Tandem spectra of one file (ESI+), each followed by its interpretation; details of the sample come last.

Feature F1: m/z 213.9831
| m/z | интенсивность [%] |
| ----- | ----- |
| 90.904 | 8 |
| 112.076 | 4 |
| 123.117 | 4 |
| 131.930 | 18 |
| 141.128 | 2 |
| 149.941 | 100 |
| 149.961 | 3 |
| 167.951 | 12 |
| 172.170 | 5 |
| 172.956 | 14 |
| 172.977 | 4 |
Likely inorganic or metal-containing ion. (p = 0.80). Elutes at 56 s.

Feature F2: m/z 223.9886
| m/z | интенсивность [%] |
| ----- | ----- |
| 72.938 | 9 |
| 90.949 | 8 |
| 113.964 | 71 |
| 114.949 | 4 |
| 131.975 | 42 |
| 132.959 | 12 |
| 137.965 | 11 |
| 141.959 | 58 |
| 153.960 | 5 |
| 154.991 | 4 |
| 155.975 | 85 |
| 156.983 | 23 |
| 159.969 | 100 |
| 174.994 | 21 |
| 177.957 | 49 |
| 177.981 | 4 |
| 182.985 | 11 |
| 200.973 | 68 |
Likely inorganic or metal-containing ion. (p = 0.80). Elutes at 81 s.

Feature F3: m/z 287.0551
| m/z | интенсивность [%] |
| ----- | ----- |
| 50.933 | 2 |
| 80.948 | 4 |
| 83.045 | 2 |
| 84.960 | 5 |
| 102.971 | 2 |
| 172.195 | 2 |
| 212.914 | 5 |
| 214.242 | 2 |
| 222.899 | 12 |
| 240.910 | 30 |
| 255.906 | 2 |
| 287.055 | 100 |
Likely inorganic or metal-containing ion. (p = 0.80). Elutes at 76 s.

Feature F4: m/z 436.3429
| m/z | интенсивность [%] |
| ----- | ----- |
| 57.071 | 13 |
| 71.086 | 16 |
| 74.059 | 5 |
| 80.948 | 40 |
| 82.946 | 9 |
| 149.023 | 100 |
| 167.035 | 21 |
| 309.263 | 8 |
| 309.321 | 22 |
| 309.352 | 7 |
C26H46NO4+; most likely C26H42O4 as [M+NH4]+. No structure assigned. Class: Benzene and substituted derivatives. (p = 0.88). Elutes at 80 s.
Peak formulas, by exact mass: 167.035 C8H7O4+; 149.023 C8H5O3+; 71.086 C5H11+; 57.071 C4H9+
Ranked candidates for C26H42O4 [M+NH4]+: Dinonyl phthalate, CCCCCCCCCOC(=O)c1ccccc1C(=O)OCCCCCCCCC 0.11; Octyl decyl phthalate, CCCCCCCCCCOC(=O)c1ccccc1C(=O)OCCCCCCCC 0.05; 1-O-heptyl 2-O-undecyl benzene-1,2-dicarboxylate, CCCCCCCCCCCOC(=O)c1ccccc1C(=O)OCCCCCCC 0.04; bis(2-ethylheptyl) benzene-1,2-dicarboxylate, CCCCCC(CC)COC(=O)c1ccccc1C(=O)OCC(CC)CCCCC 0.03; not listed 0.77

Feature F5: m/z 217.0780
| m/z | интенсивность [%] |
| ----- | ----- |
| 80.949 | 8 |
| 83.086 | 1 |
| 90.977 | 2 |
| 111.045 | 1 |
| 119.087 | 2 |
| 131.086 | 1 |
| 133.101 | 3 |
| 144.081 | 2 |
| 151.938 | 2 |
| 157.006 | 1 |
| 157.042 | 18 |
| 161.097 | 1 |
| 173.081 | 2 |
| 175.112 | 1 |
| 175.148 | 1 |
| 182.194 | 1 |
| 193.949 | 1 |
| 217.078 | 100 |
Best ion formula, uncertain: C13H14OP+. Elutes at 83 s.

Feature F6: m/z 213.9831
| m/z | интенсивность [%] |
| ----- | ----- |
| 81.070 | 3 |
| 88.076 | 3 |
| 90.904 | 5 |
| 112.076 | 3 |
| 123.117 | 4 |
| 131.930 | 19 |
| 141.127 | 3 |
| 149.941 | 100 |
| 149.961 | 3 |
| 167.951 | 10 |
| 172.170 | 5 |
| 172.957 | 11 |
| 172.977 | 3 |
Likely inorganic or metal-containing ion. (p = 0.80). Elutes at 74 s.

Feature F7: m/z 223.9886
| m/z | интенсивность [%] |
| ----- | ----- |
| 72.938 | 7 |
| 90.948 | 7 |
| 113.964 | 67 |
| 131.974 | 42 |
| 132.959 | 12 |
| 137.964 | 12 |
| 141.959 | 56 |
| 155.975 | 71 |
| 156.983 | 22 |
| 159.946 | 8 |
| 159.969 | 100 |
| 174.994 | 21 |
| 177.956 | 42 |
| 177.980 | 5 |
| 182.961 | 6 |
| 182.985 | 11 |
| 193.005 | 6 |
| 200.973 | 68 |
Likely inorganic or metal-containing ion. (p = 0.80). Elutes at 72 s.

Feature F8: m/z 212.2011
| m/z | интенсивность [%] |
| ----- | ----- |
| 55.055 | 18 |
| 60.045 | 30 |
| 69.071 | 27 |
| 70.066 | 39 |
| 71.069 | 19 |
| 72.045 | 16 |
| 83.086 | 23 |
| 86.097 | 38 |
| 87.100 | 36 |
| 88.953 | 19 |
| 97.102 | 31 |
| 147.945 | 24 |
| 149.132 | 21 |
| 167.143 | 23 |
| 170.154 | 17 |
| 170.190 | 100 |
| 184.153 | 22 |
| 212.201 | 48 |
C13H26NO+; most likely C13H25NO as [M+H]+. No structure assigned. (p = 0.78). Elutes at 76 s.
Peak formulas, by exact mass: 212.201 C13H26NO+ precursor; 170.190 C11H24N+ loss of C2H2O; 170.154 C10H20NO+ loss of C3H6; 167.143 C11H19O+ loss of C2H7N; 149.132 C11H17+ loss of C2H9NO; 97.102 C7H13+; 86.097 C5H12N+; 83.086 C6H11+; 72.045 C3H6NO+; 70.066 C4H8N+; 69.071 C5H9+; 60.045 C2H6NO+; 55.055 C4H7+
Ranked candidates for C13H25NO [M+H]+: N-undec-10-enylacetamide, C=CCCCCCCCCCNC(C)=O 0.42; not listed 0.58

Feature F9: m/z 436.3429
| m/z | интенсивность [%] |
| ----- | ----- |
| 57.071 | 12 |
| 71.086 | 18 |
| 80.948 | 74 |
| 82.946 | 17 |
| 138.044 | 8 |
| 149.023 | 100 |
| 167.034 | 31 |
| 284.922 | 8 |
C26H46NO4+; most likely C26H42O4 as [M+NH4]+. No structure assigned. Class: Benzene and substituted derivatives. (p = 0.87). Elutes at 99 s.
Peak formulas, by exact mass: 167.034 C8H7O4+; 149.023 C8H5O3+; 71.086 C5H11+; 57.071 C4H9+
Ranked candidates for C26H42O4 [M+NH4]+: Dinonyl phthalate, CCCCCCCCCOC(=O)c1ccccc1C(=O)OCCCCCCCCC 0.11; Octyl decyl phthalate, CCCCCCCCCCOC(=O)c1ccccc1C(=O)OCCCCCCCC 0.05; 1-O-heptyl 2-O-undecyl benzene-1,2-dicarboxylate, CCCCCCCCCCCOC(=O)c1ccccc1C(=O)OCCCCCCC 0.04; bis(2-ethylheptyl) benzene-1,2-dicarboxylate, CCCCCC(CC)COC(=O)c1ccccc1C(=O)OCC(CC)CCCCC 0.03; not listed 0.77

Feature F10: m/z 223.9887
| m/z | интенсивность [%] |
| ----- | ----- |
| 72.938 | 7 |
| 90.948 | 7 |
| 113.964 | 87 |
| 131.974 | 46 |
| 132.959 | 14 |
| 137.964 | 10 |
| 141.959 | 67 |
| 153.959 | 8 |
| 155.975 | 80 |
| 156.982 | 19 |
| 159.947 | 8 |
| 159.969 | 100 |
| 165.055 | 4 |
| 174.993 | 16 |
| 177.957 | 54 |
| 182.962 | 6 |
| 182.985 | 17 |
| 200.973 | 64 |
Likely inorganic or metal-containing ion. (p = 0.80). Elutes at 90 s.

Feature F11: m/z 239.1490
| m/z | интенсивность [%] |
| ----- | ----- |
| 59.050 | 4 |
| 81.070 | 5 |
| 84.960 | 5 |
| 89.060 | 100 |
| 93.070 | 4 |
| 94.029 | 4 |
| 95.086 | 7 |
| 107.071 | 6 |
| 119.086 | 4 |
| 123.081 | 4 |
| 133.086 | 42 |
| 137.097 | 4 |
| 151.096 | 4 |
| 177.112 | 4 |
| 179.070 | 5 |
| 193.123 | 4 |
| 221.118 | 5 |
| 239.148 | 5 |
Likely pentaethylene glycol, OCCOCCOCCOCCOCCO (C10H22O6, [M+H]+). Class: Organooxygen compounds. (p = 0.86). Elutes at 65 s.
Peak formulas, by exact mass: 239.148 C10H23O6+ precursor; 151.096 C6H15O4+ loss of C4H8O2; 133.086 C6H13O3+; 119.086 C9H11+; 107.071 C4H11O3+; 95.086 C7H11+; 93.070 C7H9+; 89.060 C4H9O2+; 81.070 C6H9+
Ranked candidates for C10H22O6 [M+H]+: pentaethylene glycol, OCCOCCOCCOCCOCCO 0.86; not listed 0.14

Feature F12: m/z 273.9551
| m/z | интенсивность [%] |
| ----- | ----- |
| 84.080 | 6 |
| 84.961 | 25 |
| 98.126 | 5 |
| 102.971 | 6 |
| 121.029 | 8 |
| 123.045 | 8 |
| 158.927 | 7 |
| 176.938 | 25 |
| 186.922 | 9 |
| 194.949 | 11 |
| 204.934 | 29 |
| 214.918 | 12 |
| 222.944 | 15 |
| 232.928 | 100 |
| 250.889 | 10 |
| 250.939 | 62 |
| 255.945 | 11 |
Likely inorganic or metal-containing ion. (p = 0.80). Elutes at 84 s.

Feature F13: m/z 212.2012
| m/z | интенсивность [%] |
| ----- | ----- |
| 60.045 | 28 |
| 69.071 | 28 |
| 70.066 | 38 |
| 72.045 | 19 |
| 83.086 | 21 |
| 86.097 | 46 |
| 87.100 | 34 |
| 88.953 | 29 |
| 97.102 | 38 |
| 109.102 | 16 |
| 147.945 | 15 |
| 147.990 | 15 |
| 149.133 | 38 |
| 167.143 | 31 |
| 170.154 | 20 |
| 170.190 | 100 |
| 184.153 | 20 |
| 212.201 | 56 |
C13H26NO+; most likely C13H25NO as [M+H]+. No structure assigned. (p = 0.78). Elutes at 58 s.
Peak formulas, by exact mass: 212.201 C13H26NO+ precursor; 170.190 C11H24N+ loss of C2H2O; 170.154 C10H20NO+ loss of C3H6; 167.143 C11H19O+ loss of C2H7N; 149.133 C11H17+ loss of C2H9NO; 109.102 C8H13+; 97.102 C7H13+; 86.097 C5H12N+; 83.086 C6H11+; 72.045 C3H6NO+; 70.066 C4H8N+; 69.071 C5H9+; 60.045 C2H6NO+
Ranked candidates for C13H25NO [M+H]+: N-undec-10-enylacetamide, C=CCCCCCCCCCNC(C)=O 0.42; not listed 0.58

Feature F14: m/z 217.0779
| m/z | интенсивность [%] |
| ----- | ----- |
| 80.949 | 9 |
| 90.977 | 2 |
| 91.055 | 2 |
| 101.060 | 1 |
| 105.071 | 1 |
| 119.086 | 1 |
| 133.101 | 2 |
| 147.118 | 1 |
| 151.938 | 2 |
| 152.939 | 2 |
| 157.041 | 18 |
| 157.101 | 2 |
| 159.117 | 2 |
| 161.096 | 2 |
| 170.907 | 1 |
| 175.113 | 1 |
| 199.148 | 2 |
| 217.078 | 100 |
Best ion formula, uncertain: C13H14OP+. Elutes at 73 s.

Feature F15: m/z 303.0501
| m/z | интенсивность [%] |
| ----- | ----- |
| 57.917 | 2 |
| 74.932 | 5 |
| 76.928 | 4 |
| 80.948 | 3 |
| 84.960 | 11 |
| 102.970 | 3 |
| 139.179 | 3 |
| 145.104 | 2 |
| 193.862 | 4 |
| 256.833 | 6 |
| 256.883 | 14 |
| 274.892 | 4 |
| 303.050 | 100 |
Likely inorganic or metal-containing ion. (p = 0.65). Elutes at 62 s.

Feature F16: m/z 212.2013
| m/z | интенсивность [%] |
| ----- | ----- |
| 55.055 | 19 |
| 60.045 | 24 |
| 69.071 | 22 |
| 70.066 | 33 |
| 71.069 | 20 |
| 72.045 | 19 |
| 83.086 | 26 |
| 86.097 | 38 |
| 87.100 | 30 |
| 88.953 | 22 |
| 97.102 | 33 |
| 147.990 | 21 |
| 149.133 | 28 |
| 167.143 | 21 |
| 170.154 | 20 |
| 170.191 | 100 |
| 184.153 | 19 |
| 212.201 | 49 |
C13H26NO+; most likely C13H25NO as [M+H]+. No structure assigned. (p = 0.78). Elutes at 85 s.
Peak formulas, by exact mass: 212.201 C13H26NO+ precursor; 170.191 C11H24N+ loss of C2H2O; 170.154 C10H20NO+ loss of C3H6; 167.143 C11H19O+ loss of C2H7N; 149.133 C11H17+ loss of C2H9NO; 97.102 C7H13+; 86.097 C5H12N+; 83.086 C6H11+; 72.045 C3H6NO+; 70.066 C4H8N+; 69.071 C5H9+; 60.045 C2H6NO+; 55.055 C4H7+
Ranked candidates for C13H25NO [M+H]+: N-undec-10-enylacetamide, C=CCCCCCCCCCNC(C)=O 0.42; not listed 0.58

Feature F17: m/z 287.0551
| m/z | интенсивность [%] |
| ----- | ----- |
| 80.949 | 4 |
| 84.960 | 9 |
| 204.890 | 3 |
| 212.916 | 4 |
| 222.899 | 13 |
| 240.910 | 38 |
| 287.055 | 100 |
Likely inorganic or metal-containing ion. (p = 0.80). Elutes at 67 s.

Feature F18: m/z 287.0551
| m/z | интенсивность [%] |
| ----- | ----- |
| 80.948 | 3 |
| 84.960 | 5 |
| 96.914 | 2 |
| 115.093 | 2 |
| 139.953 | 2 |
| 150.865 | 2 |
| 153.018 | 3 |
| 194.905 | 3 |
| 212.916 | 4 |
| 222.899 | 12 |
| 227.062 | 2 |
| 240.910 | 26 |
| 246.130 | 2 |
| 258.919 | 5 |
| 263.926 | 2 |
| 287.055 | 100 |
Likely inorganic or metal-containing ion. (p = 0.80). Elutes at 93 s.

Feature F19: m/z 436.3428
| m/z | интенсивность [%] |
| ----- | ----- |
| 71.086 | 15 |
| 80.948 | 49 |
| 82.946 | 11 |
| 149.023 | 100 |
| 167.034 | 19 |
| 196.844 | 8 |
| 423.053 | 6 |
C26H46NO4+; most likely C26H42O4 as [M+NH4]+. No structure assigned. Class: Benzene and substituted derivatives. (p = 0.89). Elutes at 70 s.
Peak formulas, by exact mass: 167.034 C8H7O4+; 149.023 C8H5O3+; 71.086 C5H11+
Ranked candidates for C26H42O4 [M+NH4]+: Dinonyl phthalate, CCCCCCCCCOC(=O)c1ccccc1C(=O)OCCCCCCCCC 0.11; Octyl decyl phthalate, CCCCCCCCCCOC(=O)c1ccccc1C(=O)OCCCCCCCC 0.05; 1-O-heptyl 2-O-undecyl benzene-1,2-dicarboxylate, CCCCCCCCCCCOC(=O)c1ccccc1C(=O)OCCCCCCC 0.04; bis(2-ethylheptyl) benzene-1,2-dicarboxylate, CCCCCC(CC)COC(=O)c1ccccc1C(=O)OCC(CC)CCCCC 0.03; not listed 0.77

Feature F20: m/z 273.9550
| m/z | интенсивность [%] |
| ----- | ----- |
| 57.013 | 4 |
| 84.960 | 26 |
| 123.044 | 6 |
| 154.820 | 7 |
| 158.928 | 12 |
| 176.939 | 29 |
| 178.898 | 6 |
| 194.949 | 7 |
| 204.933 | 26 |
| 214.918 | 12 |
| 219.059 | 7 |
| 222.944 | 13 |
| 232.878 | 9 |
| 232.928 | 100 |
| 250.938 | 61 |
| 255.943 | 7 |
Likely inorganic or metal-containing ion. (p = 0.80). Elutes at 75 s.

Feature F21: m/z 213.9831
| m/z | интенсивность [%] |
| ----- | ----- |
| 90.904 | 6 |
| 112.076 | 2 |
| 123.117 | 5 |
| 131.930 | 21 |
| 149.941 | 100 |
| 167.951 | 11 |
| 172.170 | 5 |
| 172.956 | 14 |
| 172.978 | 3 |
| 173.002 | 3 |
Likely inorganic or metal-containing ion. (p = 0.80). Elutes at 84 s.

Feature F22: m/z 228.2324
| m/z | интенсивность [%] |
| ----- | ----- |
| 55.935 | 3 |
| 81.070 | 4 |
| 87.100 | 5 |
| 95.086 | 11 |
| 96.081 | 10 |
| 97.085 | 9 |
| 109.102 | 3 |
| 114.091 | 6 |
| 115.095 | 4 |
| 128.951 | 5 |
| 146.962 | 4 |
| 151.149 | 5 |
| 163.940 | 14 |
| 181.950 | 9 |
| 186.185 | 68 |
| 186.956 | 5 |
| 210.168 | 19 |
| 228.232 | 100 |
Best ion formula, uncertain: C14H30NO+. (p = 0.77). Elutes at 58 s.
Peak formulas, by exact mass: 228.232 C14H30NO+ precursor; 186.185 C11H24NO+ loss of C3H6; 151.149 C11H19+ loss of C3H11NO; 114.091 C6H12NO+; 109.102 C8H13+; 96.081 C6H10N+; 95.086 C7H11+; 81.070 C6H9+

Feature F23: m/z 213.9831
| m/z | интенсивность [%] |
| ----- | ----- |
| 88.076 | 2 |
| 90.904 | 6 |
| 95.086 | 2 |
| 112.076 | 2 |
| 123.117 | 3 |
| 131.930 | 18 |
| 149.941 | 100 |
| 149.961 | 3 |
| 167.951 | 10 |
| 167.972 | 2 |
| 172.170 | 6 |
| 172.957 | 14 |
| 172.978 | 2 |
Likely inorganic or metal-containing ion. (p = 0.80). Elutes at 93 s.

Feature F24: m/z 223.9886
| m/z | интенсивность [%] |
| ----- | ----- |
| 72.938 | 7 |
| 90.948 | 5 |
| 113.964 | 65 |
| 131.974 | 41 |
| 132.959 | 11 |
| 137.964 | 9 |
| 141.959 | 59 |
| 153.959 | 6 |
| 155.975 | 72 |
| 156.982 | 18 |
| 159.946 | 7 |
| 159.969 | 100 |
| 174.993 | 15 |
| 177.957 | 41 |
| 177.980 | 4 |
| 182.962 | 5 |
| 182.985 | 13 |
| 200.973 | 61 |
Likely inorganic or metal-containing ion. (p = 0.80). Elutes at 99 s.

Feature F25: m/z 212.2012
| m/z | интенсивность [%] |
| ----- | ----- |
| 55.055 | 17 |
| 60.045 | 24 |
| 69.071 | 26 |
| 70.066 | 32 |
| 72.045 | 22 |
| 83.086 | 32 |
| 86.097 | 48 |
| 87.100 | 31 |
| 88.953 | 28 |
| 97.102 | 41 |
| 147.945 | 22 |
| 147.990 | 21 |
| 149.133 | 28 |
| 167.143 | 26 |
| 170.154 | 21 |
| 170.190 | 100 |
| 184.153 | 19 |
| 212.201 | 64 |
C13H26NO+; most likely C13H25NO as [M+H]+. No structure assigned. (p = 0.78). Elutes at 94 s.
Peak formulas, by exact mass: 212.201 C13H26NO+ precursor; 170.190 C11H24N+ loss of C2H2O; 170.154 C10H20NO+ loss of C3H6; 167.143 C11H19O+ loss of C2H7N; 149.133 C11H17+ loss of C2H9NO; 97.102 C7H13+; 86.097 C5H12N+; 83.086 C6H11+; 72.045 C3H6NO+; 70.066 C4H8N+; 69.071 C5H9+; 60.045 C2H6NO+; 55.055 C4H7+
Ranked candidates for C13H25NO [M+H]+: N-undec-10-enylacetamide, C=CCCCCCCCCCNC(C)=O 0.42; not listed 0.58

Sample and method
Mass spectrometer: Q Exactive
Material: phenylalanine-conjugated bile acid standard
Run type: standard
Study: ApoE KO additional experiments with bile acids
Keywords: Fecal, Mice, Bile acids
